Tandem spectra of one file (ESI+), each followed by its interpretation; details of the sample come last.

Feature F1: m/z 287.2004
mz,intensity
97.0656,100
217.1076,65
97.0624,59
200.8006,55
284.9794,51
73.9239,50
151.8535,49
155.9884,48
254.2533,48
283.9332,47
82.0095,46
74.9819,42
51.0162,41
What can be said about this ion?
Ion C19H27O2+, likely [M+H]+ of C19H26O2; structure open. Some main peaks are unassigned, so the spectrum may be mixed. Observed at 1.9 min.

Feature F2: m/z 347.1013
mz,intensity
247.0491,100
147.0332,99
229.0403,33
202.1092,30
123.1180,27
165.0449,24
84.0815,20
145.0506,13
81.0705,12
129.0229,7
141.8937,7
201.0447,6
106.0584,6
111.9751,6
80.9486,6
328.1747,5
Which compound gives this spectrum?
Fragments with one fitting formula: 84.0815 C5H10N+, 81.0705 C6H9+. Often a marker: 84.0815 (lysine or pipecolate immonium); isomers are possible. Formula: undetermined. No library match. Observed at 8.6 min.

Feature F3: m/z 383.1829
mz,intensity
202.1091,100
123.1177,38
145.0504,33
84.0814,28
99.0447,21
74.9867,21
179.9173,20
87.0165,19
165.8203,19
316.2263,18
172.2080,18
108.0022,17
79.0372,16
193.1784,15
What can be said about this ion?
Fragments with one fitting formula: 99.0447 C5H7O2+, 84.0814 C5H10N+. Often a marker: 84.0814 (lysine or pipecolate immonium); isomers are possible. Formula: undetermined. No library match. Observed at 8.8 min.

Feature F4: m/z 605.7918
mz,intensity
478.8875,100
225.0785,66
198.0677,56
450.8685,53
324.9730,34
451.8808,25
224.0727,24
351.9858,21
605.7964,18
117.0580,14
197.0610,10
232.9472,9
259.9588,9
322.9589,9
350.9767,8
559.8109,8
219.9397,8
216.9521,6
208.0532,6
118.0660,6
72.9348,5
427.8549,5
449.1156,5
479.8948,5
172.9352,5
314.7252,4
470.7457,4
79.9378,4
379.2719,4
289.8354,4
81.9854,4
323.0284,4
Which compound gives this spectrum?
Reads as inorganic or metal-containing ion. (p = 0.65). Observed at 8.9 min.

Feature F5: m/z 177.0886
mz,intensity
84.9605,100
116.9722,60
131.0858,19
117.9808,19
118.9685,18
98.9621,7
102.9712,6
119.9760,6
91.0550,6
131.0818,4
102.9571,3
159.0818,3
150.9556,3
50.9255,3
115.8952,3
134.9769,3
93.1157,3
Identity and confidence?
Formula: undetermined. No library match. Observed at 9.0 min.

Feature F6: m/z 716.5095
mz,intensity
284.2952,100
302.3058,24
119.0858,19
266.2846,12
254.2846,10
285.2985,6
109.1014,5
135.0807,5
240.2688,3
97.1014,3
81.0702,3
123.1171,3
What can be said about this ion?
Tentative formulas, best first: C42H70NO8+, score 0.86. The first would be C42H69NO8 as [M+H]+. Under C42H70NO8+: peaks explained: 302.3058 C18H40NO2+, 284.2952 C18H38NO+, 266.2846 C18H36N+, 254.2846 C17H36N+, 135.0807 C9H11O+, 119.0858 C9H11+, 109.1014 C8H13+. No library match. Observed at 9.9 min.

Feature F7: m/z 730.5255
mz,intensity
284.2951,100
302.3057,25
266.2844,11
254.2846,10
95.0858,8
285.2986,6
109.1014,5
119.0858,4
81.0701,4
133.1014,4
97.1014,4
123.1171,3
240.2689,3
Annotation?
Tentative formulas, best first: C43H72NO8+, score 0.90. The first would be C43H71NO8 as [M+H]+. Under C43H72NO8+: fragments: 302.3057 C18H40NO2+, 284.2951 C18H38NO+, 266.2844 C18H36N+, 254.2846 C17H36N+, 119.0858 C9H11+, 109.1014 C8H13+, 95.0858 C7H11+. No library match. Observed at 9.9 min.

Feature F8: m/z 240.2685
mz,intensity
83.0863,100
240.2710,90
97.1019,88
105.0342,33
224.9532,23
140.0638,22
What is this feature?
Fragments with one fitting formula: 97.1019 C7H13+, 83.0863 C6H11+. Formula: undetermined. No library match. Observed at 9.9 min.

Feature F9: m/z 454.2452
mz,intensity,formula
408.2401,100,C23H30N5O2+ (CH2O2 lost)
124.9524,44,
390.2295,24,C23H28N5O+ (CH2O2 + H2O lost)
324.2874,17,
409.2424,7,
142.9641,4,
168.9794,4,
What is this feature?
Ion formula probably C24H32N5O4+. (p = 0.79). Observed at 9.9 min.

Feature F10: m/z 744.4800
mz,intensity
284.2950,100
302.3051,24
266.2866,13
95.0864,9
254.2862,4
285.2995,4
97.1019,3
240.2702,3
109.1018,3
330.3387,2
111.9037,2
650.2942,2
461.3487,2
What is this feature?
Tentative formulas, best first: C39H71NO10P+, score 0.23. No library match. Observed at 9.9 min.

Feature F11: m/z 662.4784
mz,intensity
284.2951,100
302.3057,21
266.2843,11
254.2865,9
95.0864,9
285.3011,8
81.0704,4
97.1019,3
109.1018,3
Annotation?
Tentative formulas, best first: C42H64NO5+, score 0.45. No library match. Observed at 9.9 min.

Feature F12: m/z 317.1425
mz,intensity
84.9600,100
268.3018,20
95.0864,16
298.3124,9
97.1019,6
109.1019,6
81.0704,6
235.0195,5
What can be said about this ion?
Fragments with one fitting formula: 109.1019 C8H13+, 97.1019 C7H13+, 81.0704 C6H9+. Formula: undetermined. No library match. Observed at 10.0 min.

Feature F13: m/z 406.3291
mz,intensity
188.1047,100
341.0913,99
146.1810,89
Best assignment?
Composition C23H45NNaO3+; not identified further. This ion alone may not settle the call. Observed at 10.2 min.

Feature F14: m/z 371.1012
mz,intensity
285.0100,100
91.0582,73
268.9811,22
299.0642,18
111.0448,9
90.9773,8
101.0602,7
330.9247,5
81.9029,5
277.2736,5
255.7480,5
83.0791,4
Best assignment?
Reads as siloxane background ion. (p = 0.95). Observed at 10.4 min.

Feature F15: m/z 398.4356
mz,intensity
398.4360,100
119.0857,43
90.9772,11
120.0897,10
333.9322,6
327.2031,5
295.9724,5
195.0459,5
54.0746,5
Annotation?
Fragments with one fitting formula: 119.0857 C9H11+. Tentative formulas, best first: C26H56NO+, score 0.14. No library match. Observed at 10.5 min.

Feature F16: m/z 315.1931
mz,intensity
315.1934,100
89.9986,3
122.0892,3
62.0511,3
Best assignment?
Composition C18H28NaO3+; not identified further. This ion alone may not settle the call. Observed at 10.5 min.

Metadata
Acquired on: Thermo Fusion
Sample: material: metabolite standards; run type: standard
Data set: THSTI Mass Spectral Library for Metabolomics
